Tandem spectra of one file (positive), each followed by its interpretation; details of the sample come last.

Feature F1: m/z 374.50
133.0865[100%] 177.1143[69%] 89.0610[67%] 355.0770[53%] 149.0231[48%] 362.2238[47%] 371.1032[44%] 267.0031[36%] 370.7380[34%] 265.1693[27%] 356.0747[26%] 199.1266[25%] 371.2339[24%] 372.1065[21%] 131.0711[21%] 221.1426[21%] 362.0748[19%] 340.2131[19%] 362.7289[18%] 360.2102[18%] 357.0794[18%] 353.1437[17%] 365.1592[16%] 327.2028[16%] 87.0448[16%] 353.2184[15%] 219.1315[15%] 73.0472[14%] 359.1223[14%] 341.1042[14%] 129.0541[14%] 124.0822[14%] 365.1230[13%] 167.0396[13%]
Likely siloxane background ion. A better scan would help confirm this. Observed at 550 s.

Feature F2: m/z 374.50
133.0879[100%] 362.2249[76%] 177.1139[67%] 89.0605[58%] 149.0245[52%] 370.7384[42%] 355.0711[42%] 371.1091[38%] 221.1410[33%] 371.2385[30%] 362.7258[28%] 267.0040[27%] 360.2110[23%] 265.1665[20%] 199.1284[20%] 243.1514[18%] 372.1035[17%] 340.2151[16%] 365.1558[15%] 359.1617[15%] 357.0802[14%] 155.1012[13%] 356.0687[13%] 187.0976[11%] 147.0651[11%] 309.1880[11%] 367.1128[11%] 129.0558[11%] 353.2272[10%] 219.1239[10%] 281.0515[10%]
Likely siloxane background ion. A better scan would help confirm this. Observed at 547 s.

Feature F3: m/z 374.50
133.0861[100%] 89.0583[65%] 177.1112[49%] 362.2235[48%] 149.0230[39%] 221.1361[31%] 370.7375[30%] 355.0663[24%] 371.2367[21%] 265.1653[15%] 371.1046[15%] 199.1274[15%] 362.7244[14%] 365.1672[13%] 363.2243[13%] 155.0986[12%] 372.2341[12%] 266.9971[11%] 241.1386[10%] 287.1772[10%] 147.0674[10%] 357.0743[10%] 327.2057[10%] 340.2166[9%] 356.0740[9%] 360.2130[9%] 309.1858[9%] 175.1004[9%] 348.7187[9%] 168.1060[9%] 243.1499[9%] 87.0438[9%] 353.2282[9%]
Likely siloxane background ion. A better scan would help confirm this. Observed at 546 s.

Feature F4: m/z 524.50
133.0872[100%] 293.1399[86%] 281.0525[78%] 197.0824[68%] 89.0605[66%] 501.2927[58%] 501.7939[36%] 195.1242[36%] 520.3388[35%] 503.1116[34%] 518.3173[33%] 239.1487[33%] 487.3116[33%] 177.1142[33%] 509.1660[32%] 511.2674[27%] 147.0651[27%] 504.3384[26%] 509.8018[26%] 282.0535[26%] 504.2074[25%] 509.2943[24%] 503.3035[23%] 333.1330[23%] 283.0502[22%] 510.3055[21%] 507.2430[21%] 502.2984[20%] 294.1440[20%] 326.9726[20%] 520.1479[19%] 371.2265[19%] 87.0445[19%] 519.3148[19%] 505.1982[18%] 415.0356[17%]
Likely siloxane background ion. A better scan would help confirm this. Observed at 545 s.

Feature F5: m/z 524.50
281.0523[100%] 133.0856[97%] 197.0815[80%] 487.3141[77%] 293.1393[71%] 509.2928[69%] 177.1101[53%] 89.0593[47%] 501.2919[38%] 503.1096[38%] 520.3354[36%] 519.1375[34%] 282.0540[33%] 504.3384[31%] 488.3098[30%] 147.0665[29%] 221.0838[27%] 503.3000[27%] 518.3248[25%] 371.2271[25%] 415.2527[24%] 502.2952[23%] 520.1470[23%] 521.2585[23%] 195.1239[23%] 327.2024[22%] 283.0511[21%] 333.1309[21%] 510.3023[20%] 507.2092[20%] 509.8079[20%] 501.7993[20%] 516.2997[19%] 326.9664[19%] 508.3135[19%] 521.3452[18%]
Likely siloxane background ion. A better scan would help confirm this. Observed at 549 s.

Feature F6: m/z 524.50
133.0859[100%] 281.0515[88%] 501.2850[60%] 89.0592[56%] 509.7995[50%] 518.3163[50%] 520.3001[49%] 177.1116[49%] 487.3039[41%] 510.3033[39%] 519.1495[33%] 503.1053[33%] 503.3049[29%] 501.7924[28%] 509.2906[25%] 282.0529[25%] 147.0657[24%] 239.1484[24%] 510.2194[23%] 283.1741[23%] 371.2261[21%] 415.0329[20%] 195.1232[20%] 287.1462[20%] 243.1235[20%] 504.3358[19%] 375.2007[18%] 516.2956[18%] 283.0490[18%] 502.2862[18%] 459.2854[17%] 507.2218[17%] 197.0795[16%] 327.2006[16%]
Likely siloxane background ion. A better scan would help confirm this. Observed at 544 s.

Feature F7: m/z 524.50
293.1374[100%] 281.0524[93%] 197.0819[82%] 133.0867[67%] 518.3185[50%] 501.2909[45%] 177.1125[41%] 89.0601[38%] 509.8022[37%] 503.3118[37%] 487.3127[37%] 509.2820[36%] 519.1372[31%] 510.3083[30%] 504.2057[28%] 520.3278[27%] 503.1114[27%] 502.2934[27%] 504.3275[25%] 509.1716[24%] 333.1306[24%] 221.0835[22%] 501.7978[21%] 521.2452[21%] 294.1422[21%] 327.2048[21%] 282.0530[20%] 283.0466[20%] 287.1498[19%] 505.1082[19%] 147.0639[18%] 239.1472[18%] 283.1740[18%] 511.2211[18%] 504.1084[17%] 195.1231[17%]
Likely siloxane background ion. A better scan would help confirm this. Observed at 546 s.

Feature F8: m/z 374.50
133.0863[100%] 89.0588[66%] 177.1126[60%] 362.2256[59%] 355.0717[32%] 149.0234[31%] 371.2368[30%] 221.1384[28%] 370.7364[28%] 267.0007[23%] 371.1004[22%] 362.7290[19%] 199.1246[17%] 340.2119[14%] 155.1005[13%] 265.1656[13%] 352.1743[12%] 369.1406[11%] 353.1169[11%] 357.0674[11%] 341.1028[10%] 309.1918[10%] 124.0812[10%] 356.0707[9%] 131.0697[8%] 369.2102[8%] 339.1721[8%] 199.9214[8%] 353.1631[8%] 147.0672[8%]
Likely siloxane background ion. A better scan would help confirm this. Observed at 545 s.

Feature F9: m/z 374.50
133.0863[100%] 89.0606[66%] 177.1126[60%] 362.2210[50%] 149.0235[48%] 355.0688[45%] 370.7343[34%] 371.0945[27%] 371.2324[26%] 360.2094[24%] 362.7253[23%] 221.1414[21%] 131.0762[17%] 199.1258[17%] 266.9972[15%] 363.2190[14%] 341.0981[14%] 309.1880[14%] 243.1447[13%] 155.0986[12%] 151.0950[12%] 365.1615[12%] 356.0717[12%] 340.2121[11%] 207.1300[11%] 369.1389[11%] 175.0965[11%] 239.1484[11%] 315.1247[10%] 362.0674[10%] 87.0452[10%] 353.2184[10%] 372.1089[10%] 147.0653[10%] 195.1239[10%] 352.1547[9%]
Likely siloxane background ion. A better scan would help confirm this. Observed at 547 s.

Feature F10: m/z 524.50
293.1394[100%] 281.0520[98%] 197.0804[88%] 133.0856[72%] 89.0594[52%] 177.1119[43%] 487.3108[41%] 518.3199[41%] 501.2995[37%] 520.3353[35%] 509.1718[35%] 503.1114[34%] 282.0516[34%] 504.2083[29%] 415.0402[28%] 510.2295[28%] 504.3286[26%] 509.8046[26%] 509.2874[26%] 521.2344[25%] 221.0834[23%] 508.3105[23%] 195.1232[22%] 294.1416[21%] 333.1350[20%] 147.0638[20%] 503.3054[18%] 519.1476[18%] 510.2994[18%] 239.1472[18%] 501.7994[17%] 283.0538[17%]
Likely siloxane background ion. A better scan would help confirm this. Observed at 547 s.

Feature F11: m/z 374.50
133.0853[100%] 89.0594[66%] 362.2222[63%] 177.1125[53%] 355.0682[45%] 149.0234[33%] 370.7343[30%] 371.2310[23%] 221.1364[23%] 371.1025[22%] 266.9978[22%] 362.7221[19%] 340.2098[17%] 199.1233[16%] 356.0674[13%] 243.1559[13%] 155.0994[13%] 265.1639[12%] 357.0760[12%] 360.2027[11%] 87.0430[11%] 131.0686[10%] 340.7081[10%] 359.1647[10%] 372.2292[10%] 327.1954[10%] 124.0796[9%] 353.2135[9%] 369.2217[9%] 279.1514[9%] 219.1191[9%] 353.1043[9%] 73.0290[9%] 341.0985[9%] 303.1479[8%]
Likely siloxane background ion. A better scan would help confirm this. Observed at 545 s.

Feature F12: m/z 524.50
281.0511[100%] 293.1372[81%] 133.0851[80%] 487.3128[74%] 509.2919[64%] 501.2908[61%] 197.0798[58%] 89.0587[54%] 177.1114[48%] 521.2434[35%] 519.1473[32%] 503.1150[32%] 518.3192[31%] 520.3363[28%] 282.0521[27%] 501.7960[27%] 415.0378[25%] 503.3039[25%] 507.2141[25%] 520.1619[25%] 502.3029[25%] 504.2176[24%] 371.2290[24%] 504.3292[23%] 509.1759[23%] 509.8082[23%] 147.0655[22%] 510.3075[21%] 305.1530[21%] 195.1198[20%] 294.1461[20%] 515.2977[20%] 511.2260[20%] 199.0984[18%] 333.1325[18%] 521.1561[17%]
Likely siloxane background ion. A better scan would help confirm this. Observed at 548 s.

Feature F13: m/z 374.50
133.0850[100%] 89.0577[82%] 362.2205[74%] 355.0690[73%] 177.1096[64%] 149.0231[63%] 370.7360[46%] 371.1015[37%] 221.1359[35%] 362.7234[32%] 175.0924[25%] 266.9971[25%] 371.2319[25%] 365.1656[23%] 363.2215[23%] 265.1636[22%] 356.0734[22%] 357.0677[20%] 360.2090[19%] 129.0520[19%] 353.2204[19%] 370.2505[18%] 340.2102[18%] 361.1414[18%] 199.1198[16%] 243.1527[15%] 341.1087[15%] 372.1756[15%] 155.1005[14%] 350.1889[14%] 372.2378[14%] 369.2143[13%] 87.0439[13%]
Likely siloxane background ion. A better scan would help confirm this. Observed at 549 s.

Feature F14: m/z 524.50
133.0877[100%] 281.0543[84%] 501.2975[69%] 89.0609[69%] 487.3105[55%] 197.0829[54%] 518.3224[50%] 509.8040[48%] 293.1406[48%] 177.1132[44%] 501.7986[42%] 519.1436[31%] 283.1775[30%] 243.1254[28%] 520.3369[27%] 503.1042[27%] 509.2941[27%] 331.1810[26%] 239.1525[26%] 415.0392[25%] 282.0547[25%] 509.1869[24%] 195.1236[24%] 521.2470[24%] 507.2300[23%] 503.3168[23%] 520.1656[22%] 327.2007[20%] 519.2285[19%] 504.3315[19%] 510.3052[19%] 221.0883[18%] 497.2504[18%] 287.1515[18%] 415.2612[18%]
Likely siloxane background ion. A better scan would help confirm this. Observed at 545 s.

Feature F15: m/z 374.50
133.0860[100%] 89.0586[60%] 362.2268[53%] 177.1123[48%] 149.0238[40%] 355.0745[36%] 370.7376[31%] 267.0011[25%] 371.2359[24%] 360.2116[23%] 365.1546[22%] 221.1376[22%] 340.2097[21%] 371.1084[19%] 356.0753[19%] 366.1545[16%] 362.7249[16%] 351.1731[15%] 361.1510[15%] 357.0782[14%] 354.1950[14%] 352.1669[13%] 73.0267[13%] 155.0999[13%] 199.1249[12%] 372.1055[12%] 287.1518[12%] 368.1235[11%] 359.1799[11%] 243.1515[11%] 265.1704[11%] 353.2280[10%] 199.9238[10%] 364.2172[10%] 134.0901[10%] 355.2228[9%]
Likely siloxane background ion. A better scan would help confirm this. Observed at 548 s.

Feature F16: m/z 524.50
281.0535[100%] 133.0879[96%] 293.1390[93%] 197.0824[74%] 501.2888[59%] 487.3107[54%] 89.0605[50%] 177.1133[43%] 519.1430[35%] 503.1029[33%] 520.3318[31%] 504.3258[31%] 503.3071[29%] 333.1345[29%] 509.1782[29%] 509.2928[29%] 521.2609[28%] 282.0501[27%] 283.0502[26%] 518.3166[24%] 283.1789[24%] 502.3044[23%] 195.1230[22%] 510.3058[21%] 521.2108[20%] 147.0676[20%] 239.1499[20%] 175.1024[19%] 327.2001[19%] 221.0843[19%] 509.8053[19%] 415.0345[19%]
Likely siloxane background ion. A better scan would help confirm this. Observed at 548 s.

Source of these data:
Source: Homo sapiens
Acquired on: TripleTOF 5600+
Study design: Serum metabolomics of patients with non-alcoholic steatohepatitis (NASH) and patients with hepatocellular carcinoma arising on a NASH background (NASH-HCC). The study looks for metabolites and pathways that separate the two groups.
Sample: clinical group: NASH with hepatocellular carcinoma; material: serum; method: SWATH positive mode
Project: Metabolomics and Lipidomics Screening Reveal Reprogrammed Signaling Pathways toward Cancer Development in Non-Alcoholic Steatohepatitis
